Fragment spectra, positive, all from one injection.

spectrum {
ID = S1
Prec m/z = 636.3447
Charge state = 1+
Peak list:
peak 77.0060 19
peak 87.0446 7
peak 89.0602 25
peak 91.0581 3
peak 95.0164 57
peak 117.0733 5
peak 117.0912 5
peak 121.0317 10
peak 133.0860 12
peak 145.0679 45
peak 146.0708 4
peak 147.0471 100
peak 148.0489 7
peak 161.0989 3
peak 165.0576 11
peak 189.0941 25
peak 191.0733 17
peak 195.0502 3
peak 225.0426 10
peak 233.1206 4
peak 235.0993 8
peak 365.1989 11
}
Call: Fragments with one fitting formula: 89.0602 C4H9O2+, 87.0446 C4H7O2+. Commonly read as 89.0602 (polyethylene glycol unit), though other structures fit. RT 5.8 min.

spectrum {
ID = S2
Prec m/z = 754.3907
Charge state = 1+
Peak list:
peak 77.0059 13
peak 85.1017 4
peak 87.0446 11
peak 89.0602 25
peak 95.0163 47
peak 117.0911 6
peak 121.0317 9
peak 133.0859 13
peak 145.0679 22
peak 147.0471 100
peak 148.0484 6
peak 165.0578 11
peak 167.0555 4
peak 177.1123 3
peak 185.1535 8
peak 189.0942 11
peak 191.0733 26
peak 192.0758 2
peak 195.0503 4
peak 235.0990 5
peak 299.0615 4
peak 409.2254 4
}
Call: Fragments with one fitting formula: 117.0911 C6H13O2+, 89.0602 C4H9O2+, 87.0446 C4H7O2+. Commonly read as 89.0602 (polyethylene glycol unit), though other structures fit. RT 6.0 min.

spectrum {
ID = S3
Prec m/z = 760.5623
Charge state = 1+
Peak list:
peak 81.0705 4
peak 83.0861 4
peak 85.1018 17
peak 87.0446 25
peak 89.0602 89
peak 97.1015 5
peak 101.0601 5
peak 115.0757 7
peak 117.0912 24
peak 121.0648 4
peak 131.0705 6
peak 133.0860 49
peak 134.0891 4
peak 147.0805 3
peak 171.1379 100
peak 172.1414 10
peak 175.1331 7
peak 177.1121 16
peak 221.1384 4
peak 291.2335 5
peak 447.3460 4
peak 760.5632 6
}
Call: Fragments with one fitting formula: 131.0705 C6H11O3+, 117.0912 C6H13O2+, 115.0757 C6H11O2+, 101.0601 C5H9O2+, 89.0602 C4H9O2+, 87.0446 C4H7O2+, 85.1018 C6H13+. Commonly read as 89.0602 (polyethylene glycol unit), though other structures fit. RT 6.0 min.

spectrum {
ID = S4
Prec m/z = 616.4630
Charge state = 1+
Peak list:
peak 81.0704 3
peak 83.0860 3
peak 85.0765 5
peak 85.1017 19 <C6H13+>
peak 87.0446 21 <C4H7O2+>
peak 89.0602 100 <C4H9O2+>
peak 90.0634 5
peak 95.0861 2
peak 117.0911 7 <C6H13O2+>
peak 121.0650 5 <C8H9O+>
peak 131.0704 5 <C6H11O3+>
peak 133.0859 65
peak 134.0893 4
peak 165.0911 4
peak 175.0971 3
peak 177.1120 23
peak 221.1383 5 <C10H21O5+>
peak 247.2055 4
peak 291.2314 6 <C19H31O2+>
peak 459.2805 5 <C20H43O11+>
peak 573.4003 3
peak 599.4354 3
}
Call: Tentatively CCCCCCCCCCOCCOCCOCCOCCOCCOCCOCCOCCOCCOCCO or a related isomer (C30H62O11, [M+NH4]+). Class: Organooxygen compounds. Confidence 0.58. RT 6.1 min.
Possible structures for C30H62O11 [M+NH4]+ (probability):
- CCCCCCCCCCOCCOCCOCCOCCOCCOCCOCCOCCOCCOCCO 58%
- none of these 42%

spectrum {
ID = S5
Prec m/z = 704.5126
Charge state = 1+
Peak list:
peak 83.0860 4 <C6H11+>
peak 85.0765 5
peak 85.1017 19 <C6H13+>
peak 87.0446 29 <C4H7O2+>
peak 89.0602 100 <C4H9O2+>
peak 90.0635 4
peak 115.0755 3
peak 117.0913 11 <C6H13O2+>
peak 121.0653 4
peak 131.0707 7 <C6H11O3+>
peak 133.0860 60
peak 134.0893 4
peak 141.1636 3
peak 175.0969 5 <C8H15O4+>
peak 177.1122 19
peak 221.1381 5 <C10H21O5+>
peak 247.2092 3
peak 291.2321 6 <C19H31O2+>
peak 439.2039 3
peak 447.3469 3
peak 495.2658 5
peak 704.5127 3 <precursor>
}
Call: Tentatively CCCCCCCCCCOCCOCCOCCOCCOCCOCCOCCOCCOCCOCCOCCOCCO or a related isomer (C34H70O13, [M+NH4]+). Class: Organooxygen compounds. Confidence 0.52. RT 6.1 min.
Possible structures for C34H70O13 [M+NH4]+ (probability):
- CCCCCCCCCCOCCOCCOCCOCCOCCOCCOCCOCCOCCOCCOCCOCCO 52%
- none of these 48%

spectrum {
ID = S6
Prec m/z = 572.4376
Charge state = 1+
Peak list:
peak 85.0767 3
peak 85.1017 19 <C6H13+>
peak 87.0446 16 <C4H7O2+>
peak 89.0602 100 <C4H9O2+>
peak 90.0634 5
peak 99.1171 2
peak 107.0705 2
peak 117.0912 4
peak 121.0649 6 <C8H9O+>
peak 131.0705 4 <C6H11O3+>
peak 133.0860 62
peak 134.0894 4
peak 165.0908 3
peak 177.1122 19
peak 221.1382 4
peak 247.2060 3
peak 291.2317 5 <C19H31O2+>
peak 403.2324 3
peak 415.2538 7 <C18H39O10+>
peak 447.3452 3
peak 529.3729 4
peak 555.4108 3
}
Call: Tentatively CCCCCCCCCCOCCOCCOCCOCCOCCOCCOCCOCCOCCO or a related isomer (C28H58O10, [M+NH4]+). Class: Organooxygen compounds. Confidence 0.50. RT 6.1 min.
Possible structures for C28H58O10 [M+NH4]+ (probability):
- CCCCCCCCCCOCCOCCOCCOCCOCCOCCOCCOCCOCCO 50%
- CC(C)CCCCCCCOCCOCCOCCOCCOCCOCCOCCOCCOCCO 4%
- none of these 46%

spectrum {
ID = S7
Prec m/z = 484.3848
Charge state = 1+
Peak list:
peak 85.1017 16 <C6H13+>
peak 87.0446 7 <C4H7O2+>
peak 89.0602 100 <C4H9O2+>
peak 90.0635 4
peak 107.0716 2
peak 121.0650 14 <C8H9O+>
peak 133.0860 64
peak 134.0893 4
peak 147.0820 2
peak 165.0909 9 <C10H13O2+>
peak 177.1122 20
peak 209.1203 4
peak 239.1482 3
peak 247.2060 4 <C17H27O+>
peak 283.1750 4
peak 283.2675 2
peak 291.2315 5
peak 315.1800 12
peak 327.2008 18 <C14H31O8+>
peak 328.2107 4
peak 441.3203 6
peak 467.3571 7 <C24H51O8+ (loss of NH3)>
}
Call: Tentatively CCCCCCCCCCOCCOCCOCCOCCOCCOCCOCCO or a related isomer (C24H50O8, [M+NH4]+). Class: Organooxygen compounds. Confidence 0.63. RT 6.1 min.
Possible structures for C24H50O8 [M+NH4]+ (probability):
- CCCCCCCCCCOCCOCCOCCOCCOCCOCCOCCO 63%
- none of these 37%

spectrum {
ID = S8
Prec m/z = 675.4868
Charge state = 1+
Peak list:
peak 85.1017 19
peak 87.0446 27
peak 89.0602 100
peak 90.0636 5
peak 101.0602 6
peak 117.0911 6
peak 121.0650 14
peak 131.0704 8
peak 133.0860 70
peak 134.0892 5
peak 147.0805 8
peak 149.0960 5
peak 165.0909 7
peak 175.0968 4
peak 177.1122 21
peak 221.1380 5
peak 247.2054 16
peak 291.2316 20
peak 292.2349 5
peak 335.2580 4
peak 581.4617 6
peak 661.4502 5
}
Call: Fragments with one fitting formula: 131.0704 C6H11O3+, 121.0650 C8H9O+, 117.0911 C6H13O2+, 101.0602 C5H9O2+, 89.0602 C4H9O2+, 87.0446 C4H7O2+, 85.1017 C6H13+. Commonly read as 89.0602 (polyethylene glycol unit), though other structures fit. RT 6.3 min.

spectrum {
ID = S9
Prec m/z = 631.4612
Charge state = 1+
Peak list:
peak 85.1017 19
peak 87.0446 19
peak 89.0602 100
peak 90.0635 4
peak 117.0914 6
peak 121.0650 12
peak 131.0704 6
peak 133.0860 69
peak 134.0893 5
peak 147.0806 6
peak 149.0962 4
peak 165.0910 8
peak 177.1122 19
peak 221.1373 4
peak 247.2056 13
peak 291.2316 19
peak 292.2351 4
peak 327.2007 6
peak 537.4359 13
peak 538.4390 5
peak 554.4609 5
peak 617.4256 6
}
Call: Fragments with one fitting formula: 131.0704 C6H11O3+, 121.0650 C8H9O+, 117.0914 C6H13O2+, 89.0602 C4H9O2+, 87.0446 C4H7O2+, 85.1017 C6H13+. Commonly read as 89.0602 (polyethylene glycol unit), though other structures fit. RT 6.3 min.

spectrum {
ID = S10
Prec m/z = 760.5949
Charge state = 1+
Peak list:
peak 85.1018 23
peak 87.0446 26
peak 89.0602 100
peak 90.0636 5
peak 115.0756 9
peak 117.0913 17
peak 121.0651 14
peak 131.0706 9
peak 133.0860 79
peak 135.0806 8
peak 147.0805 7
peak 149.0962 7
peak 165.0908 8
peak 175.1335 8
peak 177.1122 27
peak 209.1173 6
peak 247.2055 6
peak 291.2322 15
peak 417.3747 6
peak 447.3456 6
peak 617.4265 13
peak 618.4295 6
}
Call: Fragments with one fitting formula: 149.0962 C10H13O+, 131.0706 C6H11O3+, 121.0651 C8H9O+, 117.0913 C6H13O2+, 115.0756 C6H11O2+, 89.0602 C4H9O2+, 87.0446 C4H7O2+, 85.1018 C6H13+. Commonly read as 89.0602 (polyethylene glycol unit), though other structures fit. RT 6.3 min.

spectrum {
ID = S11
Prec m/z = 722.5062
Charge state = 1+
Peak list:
peak 81.0710 6 <C6H9+>
peak 85.1017 18 <C6H13+>
peak 87.0446 41 <C4H7O2+>
peak 89.0602 100 <C4H9O2+>
peak 101.0601 11 <C5H9O2+>
peak 115.0756 15 <C6H11O2+>
peak 117.0913 27 <C6H13O2+>
peak 121.0652 13 <C8H9O+>
peak 131.0718 10
peak 133.0860 74
peak 134.0904 3
peak 147.0811 11 <C10H11O+>
peak 165.0930 9
peak 175.0982 6
peak 175.1355 8
peak 177.1125 17
peak 227.2028 3
peak 233.1783 7
peak 247.2056 15 <C17H27O+>
peak 291.2328 17 <C19H31O2+>
peak 335.2604 5
peak 722.5159 7
}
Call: Tentatively CCCCCCCCCc1ccc(OCCOCCOCCOCCOCCOCCOCCOCCOCCOCCOCCO)cc1 or a related isomer (C37H68O12, [M+NH4]+). Class: Phenol ethers. Confidence 0.52. RT 6.8 min.
Possible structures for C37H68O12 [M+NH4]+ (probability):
- CCCCCCCCCc1ccc(OCCOCCOCCOCCOCCOCCOCCOCCOCCOCCOCCO)cc1 34%
- CCCCCCC(C)(C)c1ccc(OCCOCCOCCOCCOCCOCCOCCOCCOCCOCCOCCO)cc1 9%
- CCC(C)CCC(CC)c1ccc(OCCOCCOCCOCCOCCOCCOCCOCCOCCOCCOCCO)cc1 4%
- none of these 53%

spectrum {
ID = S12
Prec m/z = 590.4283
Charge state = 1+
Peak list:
peak 85.1018 22 <C6H13+>
peak 87.0447 19 <C4H7O2+>
peak 89.0602 100
peak 101.0610 5
peak 117.0916 9 <C6H13O2+>
peak 121.0651 24 <C8H9O+>
peak 131.0705 9 <C6H11O3+>
peak 133.0860 69
peak 147.0805 10 <C10H11O+>
peak 165.0911 16 <C10H13O2+>
peak 177.1120 23
peak 209.1202 5
peak 221.1408 4
peak 247.2056 17 <C17H27O+>
peak 283.2672 6
peak 291.2319 27 <C19H31O2+>
peak 292.2396 7
peak 335.2636 6
peak 447.2666 5
peak 573.3977 12
peak 574.4125 5
peak 590.4298 4 <precursor>
}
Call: Tentatively CCCCCCCCCc1ccc(OCCOCCOCCOCCOCCOCCOCCOCCO)cc1 or a related isomer (C31H56O9, [M+NH4]+). Class: Phenol ethers. Confidence 0.52. RT 6.9 min.
Possible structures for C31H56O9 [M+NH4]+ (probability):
- CCCCCCCCCc1ccc(OCCOCCOCCOCCOCCOCCOCCOCCO)cc1 30%
- CCCCCCC(C)(C)c1ccc(OCCOCCOCCOCCOCCOCCOCCOCCO)cc1 20%
- none of these 50%

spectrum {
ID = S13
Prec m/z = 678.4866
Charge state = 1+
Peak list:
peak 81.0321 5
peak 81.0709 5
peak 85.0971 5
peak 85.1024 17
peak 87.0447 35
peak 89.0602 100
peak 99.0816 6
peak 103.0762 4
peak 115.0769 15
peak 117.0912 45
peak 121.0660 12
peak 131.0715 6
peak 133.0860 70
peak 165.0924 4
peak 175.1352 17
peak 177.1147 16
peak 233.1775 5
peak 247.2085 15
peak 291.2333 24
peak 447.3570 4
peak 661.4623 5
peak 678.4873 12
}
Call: Fragments with one fitting formula: 117.0912 C6H13O2+, 89.0602 C4H9O2+, 87.0447 C4H7O2+. Commonly read as 89.0602 (polyethylene glycol unit), though other structures fit. RT 7.1 min.

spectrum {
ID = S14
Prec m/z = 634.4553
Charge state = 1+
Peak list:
peak 85.1024 17
peak 87.0447 35 <C4H7O2+>
peak 89.0603 100 <C4H9O2+>
peak 90.9779 15
peak 115.0768 21
peak 117.0926 20
peak 121.0660 7
peak 133.0861 81
peak 147.0815 11 <C10H11O+>
peak 158.9649 6
peak 165.0926 5
peak 175.1348 5
peak 177.1121 25
peak 221.1402 4
peak 226.9528 5
peak 247.2092 7
peak 291.2315 28 <C19H31O2+>
peak 335.2618 6
peak 394.4477 5
peak 617.4390 14
peak 618.4315 5
peak 634.4481 5 <precursor>
}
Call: [M+NH4]+ of C33H60O10; best candidate, uncertain: Nonoxynol-9, CCCCCCCCCc1ccc(OCCOCCOCCOCCOCCOCCOCCOCCOCCO)cc1. Class: Phenol ethers. Confidence 0.60. RT 7.2 min.
Possible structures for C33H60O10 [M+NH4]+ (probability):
- Nonoxynol-9, CCCCCCCCCc1ccc(OCCOCCOCCOCCOCCOCCOCCOCCOCCO)cc1 60%
- CCC(C)CCC(CC)c1ccc(OCCOCCOCCOCCOCCOCCOCCOCCOCCO)cc1 6%
- CCC(C)CC(C)(CC)c1ccc(OCCOCCOCCOCCOCCOCCOCCOCCOCCO)cc1 5%
- CCCCCCCCCc1ccccc1OCCOCCOCCOCCOCCOCCOCCOCCOCCO 3%
- none of these 26%

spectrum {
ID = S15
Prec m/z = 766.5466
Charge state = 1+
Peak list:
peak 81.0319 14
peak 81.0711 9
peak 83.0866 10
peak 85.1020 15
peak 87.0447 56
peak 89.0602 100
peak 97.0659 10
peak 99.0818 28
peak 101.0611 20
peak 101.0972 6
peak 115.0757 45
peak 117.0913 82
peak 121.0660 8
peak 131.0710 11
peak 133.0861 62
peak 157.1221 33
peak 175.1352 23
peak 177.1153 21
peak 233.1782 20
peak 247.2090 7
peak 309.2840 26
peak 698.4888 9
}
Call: Fragments with one fitting formula: 131.0710 C6H11O3+, 117.0913 C6H13O2+, 115.0757 C6H11O2+, 89.0602 C4H9O2+, 87.0447 C4H7O2+. Commonly read as 89.0602 (polyethylene glycol unit), though other structures fit. RT 7.2 min.

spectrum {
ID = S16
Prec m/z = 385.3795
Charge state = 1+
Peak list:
peak 80.9488 1
peak 87.0454 2
peak 95.0869 2
peak 324.2732 3
peak 324.2893 5
peak 324.3259 100 <C21H42NO+ (loss of C2H7NO)>
peak 325.3293 28
peak 326.3370 3
peak 385.3789 11 <precursor>
}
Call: Ion C23H49N2O2+, likely [M+H]+ of C23H48N2O2; structure open. Confidence 0.72. RT 7.3 min.
Possible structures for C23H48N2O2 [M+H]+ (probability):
- N,N-dimethyl-3-(octadecanoylamino)propan-1-amine oxide, CCCCCCCCCCCCCCCCCC(=O)NCCC[N+](C)(C)[O-] 49%
- none of these 51%

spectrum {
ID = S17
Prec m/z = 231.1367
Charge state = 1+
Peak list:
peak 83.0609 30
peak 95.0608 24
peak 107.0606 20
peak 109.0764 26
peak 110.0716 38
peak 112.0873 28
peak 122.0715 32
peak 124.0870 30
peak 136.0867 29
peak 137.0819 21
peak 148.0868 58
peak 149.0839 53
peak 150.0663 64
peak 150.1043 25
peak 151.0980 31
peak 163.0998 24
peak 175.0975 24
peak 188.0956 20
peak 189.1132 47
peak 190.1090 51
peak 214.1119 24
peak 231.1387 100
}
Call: Fragments with one fitting formula: 151.0980 C7H11N4+, 148.0868 C8H10N3+, 136.0867 C7H10N3+, 124.0870 C6H10N3+, 122.0715 C6H8N3+, 112.0873 C5H10N3+, 110.0716 C5H8N3+, 109.0764 C6H9N2+, 95.0608 C5H7N2+, 83.0609 C4H7N2+. Commonly read as 110.0716 (histidine immonium), though other structures fit. RT 7.6 min.

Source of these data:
Source given for the study: environmental samples
Instrument: Q Exactive
Study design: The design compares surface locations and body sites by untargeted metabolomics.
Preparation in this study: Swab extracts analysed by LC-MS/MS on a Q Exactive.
Area: back
Material: car surface swab
Study: MS Human habitat Group 3
Keywords: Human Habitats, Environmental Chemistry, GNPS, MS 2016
